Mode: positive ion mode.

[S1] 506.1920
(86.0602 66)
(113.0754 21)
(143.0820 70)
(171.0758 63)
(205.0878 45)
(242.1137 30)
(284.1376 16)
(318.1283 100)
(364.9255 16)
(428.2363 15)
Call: Ion formula probably C27H28N3O7+. tR 1.5 min.
Annotated peaks: 284.1376 = C16H18N3O2+; 205.0878 = C15H11N+•; 171.0758 = C7H11N2O3+; 86.0602 = C4H8NO+

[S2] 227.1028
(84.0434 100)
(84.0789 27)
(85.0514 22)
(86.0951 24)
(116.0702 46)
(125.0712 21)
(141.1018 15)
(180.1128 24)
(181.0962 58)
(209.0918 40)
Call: Likely formula C10H14N2O4 ([M+H]+, ion C10H15N2O4+). Class: Carboxylic acids and derivatives. tR 1.5 min.
Annotated peaks: 209.0918 = C10H13N2O3+ loss of H2O; 181.0962 = C9H13N2O2+ loss of CH2O2; 141.1018 = C7H13N2O+ loss of C3H2O3; 125.0712 = C6H9N2O+ loss of C4H6O3; 116.0702 = C5H10NO2+ loss of C5H5NO2; 86.0951 = C5H12N+ loss of C5H3NO4; 84.0434 = C4H6NO+ loss of C6H9NO3

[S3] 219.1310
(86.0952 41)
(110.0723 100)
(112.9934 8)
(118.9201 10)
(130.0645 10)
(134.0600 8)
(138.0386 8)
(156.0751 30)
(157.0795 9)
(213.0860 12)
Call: By mass alone: 86.0952 C5H12N+. Commonly read as 86.0952 (leucine or isoleucine immonium), though other structures fit. tR 1.5 min.

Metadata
Species: Lactobacillus vaginalis
Mass spectrometer: maXis
Preparation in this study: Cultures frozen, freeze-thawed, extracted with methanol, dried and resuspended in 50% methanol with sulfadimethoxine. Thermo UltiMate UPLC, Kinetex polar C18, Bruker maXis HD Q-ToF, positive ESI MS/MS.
Strain: Lactobacillus vaginalis EX336960VC11
Material: bacterial culture
Medium: fecal culture medium with bile salts
Method: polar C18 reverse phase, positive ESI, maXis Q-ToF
Extract: methanol
Time: 72 h anaerobic incubation
Data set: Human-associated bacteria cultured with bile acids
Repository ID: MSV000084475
